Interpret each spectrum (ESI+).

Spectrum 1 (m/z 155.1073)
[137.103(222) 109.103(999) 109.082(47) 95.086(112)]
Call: C9H15O2+; most likely C9H14O2 as [M+H]+. No structure assigned. A better scan would help confirm this. Retention 1.0 min.
Fragment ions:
95.086 C7H11+ loss of C2H4O2
109.103 C8H13+ loss of CH2O2

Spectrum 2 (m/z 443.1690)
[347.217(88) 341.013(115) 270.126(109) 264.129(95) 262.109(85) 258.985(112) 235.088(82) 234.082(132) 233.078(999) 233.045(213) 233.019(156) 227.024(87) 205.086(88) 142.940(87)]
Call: Ion formula C22H28NaO8+; adduct and structure open. A better scan would help confirm this. Retention 1.2 min.
Fragment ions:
205.086 C12H13O3+
233.078 C11H14NaO4+

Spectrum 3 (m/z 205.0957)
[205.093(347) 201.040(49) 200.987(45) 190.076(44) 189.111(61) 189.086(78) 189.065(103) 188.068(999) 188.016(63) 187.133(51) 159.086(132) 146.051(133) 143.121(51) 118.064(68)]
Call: C11H13N2O2+; most likely C11H12N2O2 as [M+H]+. No structure assigned. Retention 1.2 min.

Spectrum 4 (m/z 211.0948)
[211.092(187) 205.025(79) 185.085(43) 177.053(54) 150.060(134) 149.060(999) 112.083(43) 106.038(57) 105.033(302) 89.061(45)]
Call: [M+H]+ of C11H14O4, probably 2-(2-Hydroxyethoxy)ethyl benzoate, O=C(OCCOCCO)c1ccccc1. Likely class: Benzene and substituted derivatives. A better scan would help confirm this. Retention 1.2 min.
Fragment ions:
89.061 C4H9O2+ (*CCOCCO)
105.033 C7H5O+ benzoyl
149.060 C9H9O2+ (*CCOC(=O)c1ccccc1)
177.053 C10H9O3+ loss of CH6O
Ranked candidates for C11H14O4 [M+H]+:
2-(2-Hydroxyethoxy)ethyl benzoate, O=C(OCCOCCO)c1ccccc1, p=0.76
none of these, p=0.24

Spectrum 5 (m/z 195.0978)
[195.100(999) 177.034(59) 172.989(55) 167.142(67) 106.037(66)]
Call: Best ion formula, uncertain: C9H16NaO3+. A better scan would help confirm this. Retention 1.2 min.

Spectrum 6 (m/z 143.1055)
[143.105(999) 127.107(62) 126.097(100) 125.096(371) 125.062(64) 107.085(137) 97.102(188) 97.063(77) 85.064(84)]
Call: C8H15O2+; most likely C8H14O2 as [M+H]+. No structure assigned. A better scan would help confirm this. Retention 1.3 min.
Fragment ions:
85.064 C5H9O+ loss of C3H6O
97.102 C7H13+ loss of CH2O2
107.085 C8H11+ loss of 2 H2O
125.096 C8H13O+ loss of H2O
143.105 C8H15O2+ precursor
Ranked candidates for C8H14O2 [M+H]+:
gamma-Octanolactone, CCCCC1CCC(=O)O1, p=0.08
3,6-Octanedione, CCC(=O)CCC(=O)CC, p=0.03
6-methylheptane-2,5-dione, CC(=O)CCC(=O)C(C)C, p=0.03
3-methylheptane-2,6-dione, CC(=O)CCC(C)C(C)=O, p=0.03
2,5-Octanedione, CCCC(=O)CCC(C)=O, p=0.03
none of these, p=0.80

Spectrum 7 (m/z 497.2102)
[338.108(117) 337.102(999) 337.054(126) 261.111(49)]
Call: Candidate ion formulas, none certain: C27H33N2O5S+ (85% of fragment height). Retention 1.4 min.

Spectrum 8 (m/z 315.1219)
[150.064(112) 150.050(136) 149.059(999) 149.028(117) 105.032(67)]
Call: [M+H]+ of C18H18O5; best candidate, uncertain: Diethylene glycol dibenzoate, O=C(OCCOCCOC(=O)c1ccccc1)c1ccccc1. A better scan would help confirm this. Retention 1.4 min.
Fragment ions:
105.032 C7H5O+
149.059 C9H9O2+
Ranked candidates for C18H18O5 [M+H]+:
Diethylene glycol dibenzoate, O=C(OCCOCCOC(=O)c1ccccc1)c1ccccc1, p=0.63
none of these, p=0.37

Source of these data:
Organism or sample type: Homo sapiens
Mass spectrometer: maXis
Run details: clinical group: deceased; treatment: decomposition of donor body outdoors; extract: 80% methanol; material: skin swab; method: reverse phase C18, positive ESI, maXis II
Project: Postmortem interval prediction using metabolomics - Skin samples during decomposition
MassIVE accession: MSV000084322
